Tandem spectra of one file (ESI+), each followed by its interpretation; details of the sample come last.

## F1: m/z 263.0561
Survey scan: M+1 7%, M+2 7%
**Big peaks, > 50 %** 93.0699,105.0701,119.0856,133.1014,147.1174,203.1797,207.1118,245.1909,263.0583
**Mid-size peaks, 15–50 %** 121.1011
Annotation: Likely inorganic or metal-containing ion. A better scan would help confirm this. It comes off at 730 s. CE 32.

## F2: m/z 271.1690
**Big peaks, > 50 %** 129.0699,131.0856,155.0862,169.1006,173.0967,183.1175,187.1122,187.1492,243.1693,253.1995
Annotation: Ion formula probably C18H23O2+. The spectrum may be mixed. It comes off at 732 s. CE 32.
Assigned peaks: 187.1492 = C14H19+ loss of C4H4O2; 187.1122 = C13H15O+ loss of C5H8O; 183.1175 = C14H15+ loss of C4H8O2; 173.0967 = C12H13O+ loss of C6H10O; 169.1006 = C13H13+ loss of C5H10O2; 155.0862 = C12H11+ loss of C6H12O2; 131.0856 = C10H11+ loss of C8H12O2; 129.0699 = C10H9+ loss of C8H14O2

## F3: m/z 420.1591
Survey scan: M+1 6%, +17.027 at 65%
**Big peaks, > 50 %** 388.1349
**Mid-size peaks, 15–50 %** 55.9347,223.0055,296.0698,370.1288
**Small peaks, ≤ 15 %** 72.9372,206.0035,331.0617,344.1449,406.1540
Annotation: Probably not a sample metabolite as such: iron adduct ion, FeC18H35NO4Cl+. It comes off at 733 s. CE 32.

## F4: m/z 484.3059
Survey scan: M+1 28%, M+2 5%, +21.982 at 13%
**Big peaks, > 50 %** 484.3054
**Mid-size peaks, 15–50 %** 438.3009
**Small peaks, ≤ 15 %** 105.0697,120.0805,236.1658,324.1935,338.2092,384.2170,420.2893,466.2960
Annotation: Ion C29H42NO5+, likely [M+H]+ of C29H41NO5; structure open. It comes off at 731 s. CE 32.
Assigned peaks: 484.3054 = C29H42NO5+ precursor; 466.2960 = C29H40NO4+ loss of H2O; 438.3009 = C28H40NO3+ loss of CH2O2; 420.2893 = C28H38NO2+ loss of CH2O2 + H2O; 384.2170 = C23H30NO4+ loss of C6H12O; 338.2092 = C19H30O5+•; 324.1935 = C18H28O5+•; 120.0805 = C8H10N+; 105.0697 = C8H9+

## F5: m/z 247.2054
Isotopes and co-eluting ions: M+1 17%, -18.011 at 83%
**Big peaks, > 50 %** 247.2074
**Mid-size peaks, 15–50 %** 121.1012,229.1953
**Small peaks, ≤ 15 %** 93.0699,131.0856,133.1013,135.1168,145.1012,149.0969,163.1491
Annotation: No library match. Formula: undetermined. Mass differences fit H2O to 229.1953. Low-mass fragments fit 145.1012 C11H13+, 135.1168 C10H15+, 133.1013 C10H13+, 131.0856 C10H11+, 121.1012 C9H13+, 93.0699 C7H9+. It comes off at 732 s. CE 32.

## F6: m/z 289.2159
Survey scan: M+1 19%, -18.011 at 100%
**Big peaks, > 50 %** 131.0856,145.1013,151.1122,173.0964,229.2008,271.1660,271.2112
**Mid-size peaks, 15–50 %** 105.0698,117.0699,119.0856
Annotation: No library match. Tentative formulas, best first: C19H29O2+ (score 0.51, explains 66%). If C19H29O2+: assigned ions: 173.0964 C12H13O+, 151.1122 C10H15O+, 145.1013 C11H13+, 131.0856 C10H11+, 119.0856 C9H11+, 117.0699 C9H9+, 105.0698 C8H9+. It comes off at 733 s. CE 32.

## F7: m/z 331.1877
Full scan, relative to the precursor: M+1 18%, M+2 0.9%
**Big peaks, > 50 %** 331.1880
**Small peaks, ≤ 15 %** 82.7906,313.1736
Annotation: Ion formula probably C18H28NaO4+. A better scan would help confirm this. It comes off at 728 s. CE 32.

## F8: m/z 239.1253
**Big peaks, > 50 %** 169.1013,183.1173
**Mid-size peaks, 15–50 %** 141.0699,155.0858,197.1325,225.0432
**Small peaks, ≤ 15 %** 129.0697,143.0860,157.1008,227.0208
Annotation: Likely siloxane background ion. A better scan would help confirm this. The spectrum may be mixed. It comes off at 730 s. CE 32.

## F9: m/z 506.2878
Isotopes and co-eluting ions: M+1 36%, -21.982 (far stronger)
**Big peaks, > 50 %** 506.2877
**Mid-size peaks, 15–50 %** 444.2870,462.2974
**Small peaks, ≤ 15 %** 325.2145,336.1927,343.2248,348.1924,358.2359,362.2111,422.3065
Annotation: Ion C29H41NNaO5+, likely [M+Na]+ of C29H41NO5; structure open. Another ion of the same compound would help confirm this. It comes off at 729 s. CE 32.
Assigned peaks: 506.2877 = C29H41NNaO5+ precursor; 462.2974 = C28H41NNaO3+ loss of CO2; 444.2870 = C28H39NNaO2+ loss of CH2O3; 422.3065 = C28H40NO2+ loss of CHNaO3; 362.2111 = C24H28NO2+ loss of C5H13NaO3; 348.1924 = C21H27NNaO2+ loss of C8H14O3; 343.2248 = C20H32NaO3+ loss of C9H9NO2; 325.2145 = C20H30NaO2+ loss of C9H11NO3

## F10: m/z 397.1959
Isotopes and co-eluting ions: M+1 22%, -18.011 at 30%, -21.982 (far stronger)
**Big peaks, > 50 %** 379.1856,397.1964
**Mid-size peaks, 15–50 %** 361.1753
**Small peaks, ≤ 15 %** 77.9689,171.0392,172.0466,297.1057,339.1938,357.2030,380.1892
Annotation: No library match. Formula: undetermined. Mass differences fit H2O to 379.1856, 2 H2O to 361.1753. It comes off at 732 s. CE 32.

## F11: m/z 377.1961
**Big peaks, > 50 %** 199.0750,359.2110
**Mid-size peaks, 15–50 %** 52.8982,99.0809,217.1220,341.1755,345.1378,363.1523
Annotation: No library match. Formula: undetermined. Mass differences fit 2 H2O to 341.1755. Low-mass fragments fit 99.0809 C6H11O+. The spectrum may be mixed. It comes off at 730 s. CE 32.

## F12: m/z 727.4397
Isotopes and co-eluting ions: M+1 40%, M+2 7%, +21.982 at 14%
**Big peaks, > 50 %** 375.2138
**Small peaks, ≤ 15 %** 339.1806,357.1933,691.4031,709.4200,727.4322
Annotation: Ion formula probably C40H64NaO10+. A better scan would help confirm this. It comes off at 732 s. CE 32.
Assigned peaks: 727.4322 = C40H64NaO10+ precursor; 375.2138 = C20H32NaO5+

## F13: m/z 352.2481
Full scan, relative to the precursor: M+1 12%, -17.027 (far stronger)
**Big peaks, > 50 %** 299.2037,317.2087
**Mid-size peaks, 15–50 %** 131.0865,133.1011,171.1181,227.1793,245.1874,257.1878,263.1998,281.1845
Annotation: Ion formula probably C20H34NO4+. It comes off at 734 s. CE 32.

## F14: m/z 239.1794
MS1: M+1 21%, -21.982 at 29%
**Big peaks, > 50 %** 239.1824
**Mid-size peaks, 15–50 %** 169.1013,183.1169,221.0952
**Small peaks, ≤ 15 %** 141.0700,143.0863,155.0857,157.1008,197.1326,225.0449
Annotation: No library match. Formula: undetermined. Mass differences fit C3H6 to 197.1326, C4H8 to 183.1169. Low-mass fragments fit 169.1013 C13H13+, 157.1008 C12H13+, 155.0857 C12H11+, 141.0700 C11H9+. It comes off at 733 s. CE 32.

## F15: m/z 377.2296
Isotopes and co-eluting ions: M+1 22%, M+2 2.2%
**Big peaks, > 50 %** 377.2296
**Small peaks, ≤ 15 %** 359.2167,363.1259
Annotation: Ion formula C20H34NaO5+; adduct and structure open. A better scan would help confirm this. It comes off at 727 s. CE 32.

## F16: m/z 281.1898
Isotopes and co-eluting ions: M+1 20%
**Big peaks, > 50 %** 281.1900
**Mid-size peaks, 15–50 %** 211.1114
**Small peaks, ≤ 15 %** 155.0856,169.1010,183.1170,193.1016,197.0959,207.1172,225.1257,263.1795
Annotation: [M+H-2H2O]+ of C20H28O3; a weak lead is 15-deoxy-PGJ2, CCCCCC=CC=C1C(=O)C=CC1CC=CCCCC(=O)O or something close to it. It comes off at 731 s. CE 32.
Possible structures for C20H28O3 [M+H-2H2O]+ (probability): 15-deoxy-PGJ2, CCCCCC=CC=C1C(=O)C=CC1CC=CCCCC(=O)O 0.21; something else 0.79
Assigned peaks: 281.1900 = C20H25O+ precursor; 263.1795 = C20H23+ loss of H2O; 211.1114 = C15H15O+ loss of C5H10; 207.1172 = C16H15+ loss of C4H10O; 197.0959 = C14H13O+ loss of C6H12; 193.1016 = C15H13+ loss of C5H12O; 183.1170 = C14H15+ loss of C6H10O; 169.1010 = C13H13+ loss of C7H12O; 155.0856 = C12H11+ loss of C8H14O

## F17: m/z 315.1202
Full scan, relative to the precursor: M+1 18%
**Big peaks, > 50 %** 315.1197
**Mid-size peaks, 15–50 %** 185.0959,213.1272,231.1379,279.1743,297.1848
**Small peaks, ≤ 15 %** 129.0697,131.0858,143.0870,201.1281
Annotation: Ion C16H20NaO5+, likely [M+Na]+ of C16H20O5; structure open. A better scan would help confirm this. It comes off at 729 s. CE 32.
Assigned peaks: 315.1197 = C16H20NaO5+ precursor; 231.1379 = C15H19O2+ loss of CHNaO3; 213.1272 = C15H17O+ loss of CH3NaO4; 201.1281 = C14H17O+ loss of C2H3NaO4; 185.0959 = C13H13O+ loss of C3H7NaO4; 131.0858 = C10H11+ loss of C6H9NaO5; 129.0697 = C10H9+ loss of C6H11NaO5

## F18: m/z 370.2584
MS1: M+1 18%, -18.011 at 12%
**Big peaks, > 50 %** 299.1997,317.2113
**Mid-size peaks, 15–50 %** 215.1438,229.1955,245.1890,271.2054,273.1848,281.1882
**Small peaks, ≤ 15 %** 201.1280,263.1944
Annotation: [M+NH4]+ of C20H32O5; probably Prostaglandin E2, CCCCCC(O)C=CC1C(O)CC(=O)C1CC=CCCCC(=O)O or a near isomer. Class: Fatty Acyls. It comes off at 732 s. CE 32.
Possible structures for C20H32O5 [M+NH4]+ (probability): Prostaglandin E2, CCCCCC(O)C=CC1C(O)CC(=O)C1CC=CCCCC(=O)O 0.49; CCCCCC=CCC1C(=O)CC(O)C1C=CC(O)CCCC(=O)O 0.09; something else 0.42
Assigned peaks: 317.2113 = C20H29O3+ loss of 2 H2O + NH3; 299.1997 = C20H27O2+ loss of H9NO3; 273.1848 = C18H25O2+ loss of C2H11NO3; 271.2054 = C19H27O+ loss of CH9NO4; 229.1955 = C17H25+ loss of C3H11NO5; 201.1280 = C14H17O+ loss of C6H19NO4

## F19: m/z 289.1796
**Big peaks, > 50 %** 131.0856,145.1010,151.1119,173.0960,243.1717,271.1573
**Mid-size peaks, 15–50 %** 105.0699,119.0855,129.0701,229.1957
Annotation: Ion formula C18H25O3+; adduct and structure open. The spectrum may be mixed. It comes off at 731 s. CE 32.
Assigned peaks: 173.0960 = C12H13O+ loss of C6H12O2; 151.1119 = C10H15O+ loss of C8H10O2; 145.1010 = C11H13+ loss of C7H12O3; 131.0856 = C10H11+ loss of C8H14O3; 129.0701 = C10H9+ loss of C8H16O3; 119.0855 = C9H11+ loss of C9H14O3; 105.0699 = C8H9+ loss of C10H16O3

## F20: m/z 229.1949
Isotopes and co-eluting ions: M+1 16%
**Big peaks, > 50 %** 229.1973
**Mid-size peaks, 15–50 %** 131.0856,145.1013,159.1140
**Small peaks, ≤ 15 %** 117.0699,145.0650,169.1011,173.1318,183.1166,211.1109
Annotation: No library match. Formula: undetermined. Mass differences fit C4H8 to 173.1318. Low-mass fragments fit 145.1013 C11H13+, 131.0856 C10H11+, 117.0699 C9H9+. It comes off at 732 s. CE 32.

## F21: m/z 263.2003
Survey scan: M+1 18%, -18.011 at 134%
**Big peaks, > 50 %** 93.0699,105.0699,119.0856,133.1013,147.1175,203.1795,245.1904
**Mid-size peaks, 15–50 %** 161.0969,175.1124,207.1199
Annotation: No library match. Tentative formulas, best first: C17H27O2+ (score 0.94, explains 74%). If C17H27O2+: fragments: 245.1904 C17H25O+, 203.1795 C15H23+, 175.1124 C12H15O+, 161.0969 C11H13O+, 147.1175 C11H15+, 133.1013 C10H13+, 119.0856 C9H11+, 105.0699 C8H9+, 93.0699 C7H9+. Mass differences fit H2O to 245.1904, C2H4O2 to 203.1795. It comes off at 732 s. CE 32.

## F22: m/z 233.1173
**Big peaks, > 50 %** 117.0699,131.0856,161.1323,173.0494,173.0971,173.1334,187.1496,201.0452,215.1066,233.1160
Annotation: Ion formula C14H17O3+; adduct and structure open. The spectrum may be mixed. It comes off at 733 s. CE 32.
Assigned peaks: 233.1160 = C14H17O3+ precursor; 215.1066 = C14H15O2+ loss of H2O; 173.0971 = C12H13O+ loss of C2H4O2; 161.1323 = C12H17+ loss of C2O3; 131.0856 = C10H11+ loss of C4H6O3; 117.0699 = C9H9+ loss of C5H8O3

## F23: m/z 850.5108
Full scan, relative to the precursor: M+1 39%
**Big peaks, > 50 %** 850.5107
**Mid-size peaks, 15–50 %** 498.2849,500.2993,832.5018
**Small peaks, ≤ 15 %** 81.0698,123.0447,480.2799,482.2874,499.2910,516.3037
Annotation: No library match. Formula: undetermined. Mass differences fit H2O to 832.5018. Low-mass fragments fit 123.0447 C7H7O2+, 81.0698 C6H9+. It comes off at 731 s. CE 32.

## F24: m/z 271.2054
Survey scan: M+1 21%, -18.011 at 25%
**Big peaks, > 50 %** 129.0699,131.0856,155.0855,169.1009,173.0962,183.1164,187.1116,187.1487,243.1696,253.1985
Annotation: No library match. Formula: undetermined. Low-mass fragments fit 169.1009 C13H13+, 155.0855 C12H11+, 131.0856 C10H11+, 129.0699 C10H9+. It comes off at 731 s. CE 32.

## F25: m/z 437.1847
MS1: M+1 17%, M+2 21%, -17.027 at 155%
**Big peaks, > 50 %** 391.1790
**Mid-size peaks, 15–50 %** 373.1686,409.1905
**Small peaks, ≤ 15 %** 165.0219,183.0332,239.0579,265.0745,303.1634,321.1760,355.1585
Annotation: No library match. Tentative formulas, best first: C20H29N4O5S+ (score 0.36, explains 87%). Mass differences fit CO to 409.1905, CH2O2 to 391.1790, CH2O2 + H2O to 373.1686. It comes off at 733 s. CE 32.

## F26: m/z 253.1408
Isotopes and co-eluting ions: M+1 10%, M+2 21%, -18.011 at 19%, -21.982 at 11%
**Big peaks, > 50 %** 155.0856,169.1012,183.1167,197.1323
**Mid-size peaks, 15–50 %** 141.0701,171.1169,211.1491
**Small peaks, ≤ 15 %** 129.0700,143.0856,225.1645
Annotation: Ion formula probably C12H22NaO4+. The call may need more than this one scan. It comes off at 731 s. CE 32.

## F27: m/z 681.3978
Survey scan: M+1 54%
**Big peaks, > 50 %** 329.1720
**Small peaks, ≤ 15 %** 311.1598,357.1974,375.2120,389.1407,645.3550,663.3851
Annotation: Ion formula probably C38H58NaO9+. It comes off at 733 s. CE 32.
Assigned peaks: 329.1720 = C18H26NaO4+

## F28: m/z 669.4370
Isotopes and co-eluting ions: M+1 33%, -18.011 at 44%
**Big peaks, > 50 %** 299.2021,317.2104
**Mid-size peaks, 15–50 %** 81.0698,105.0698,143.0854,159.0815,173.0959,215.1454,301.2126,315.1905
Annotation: Ion formula probably C40H61O8+. It comes off at 734 s. CE 32.
Assigned peaks: 317.2104 = C20H29O3+; 173.0959 = C12H13O+; 159.0815 = C11H11O+; 143.0854 = C11H11+; 105.0698 = C8H9+; 81.0698 = C6H9+

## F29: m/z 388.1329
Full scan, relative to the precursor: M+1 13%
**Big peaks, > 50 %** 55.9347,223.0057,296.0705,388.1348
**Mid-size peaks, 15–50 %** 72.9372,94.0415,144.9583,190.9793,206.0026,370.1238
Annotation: Probably not a sample metabolite as such: iron adduct ion, FeC17H31NO3Cl+. It comes off at 733 s. CE 32.

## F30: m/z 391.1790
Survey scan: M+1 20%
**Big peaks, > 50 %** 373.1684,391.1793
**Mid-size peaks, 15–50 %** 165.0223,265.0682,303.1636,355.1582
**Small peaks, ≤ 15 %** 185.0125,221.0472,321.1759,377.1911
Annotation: Likely metal adduct ion. It comes off at 731 s. CE 32.

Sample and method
Organism or sample type: Homo sapiens
Instrument: Thermo Q Exactive HF-X Orbitrap
Preparation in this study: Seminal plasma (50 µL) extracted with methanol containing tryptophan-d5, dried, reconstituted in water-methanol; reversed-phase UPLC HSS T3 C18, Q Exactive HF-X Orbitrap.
Run details: material: seminal plasma; birth outcome: Live birth; clinical group: normal semen quality; chromatography: Reversed phase; Acquity UPLC HSS T3 C18 (100 x 2.1mm, 1.8um); seminal quality: NSQ
Dataset: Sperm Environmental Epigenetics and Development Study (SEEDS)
